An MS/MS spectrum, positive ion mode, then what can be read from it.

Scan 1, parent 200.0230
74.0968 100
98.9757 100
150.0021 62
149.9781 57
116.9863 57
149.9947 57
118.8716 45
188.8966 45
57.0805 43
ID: Likely inorganic or metal-containing ion. This scan alone may not settle the call. tR 570 s. Collision energy 35.

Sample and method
Source: Vibrio cholerae
Instrument: Thermo Fusion Orbitrap
Sample: material: bacterial cells; method: hilic pos; strain: N16961 background; sample source: Bacterial origin; factor: mutanat
Data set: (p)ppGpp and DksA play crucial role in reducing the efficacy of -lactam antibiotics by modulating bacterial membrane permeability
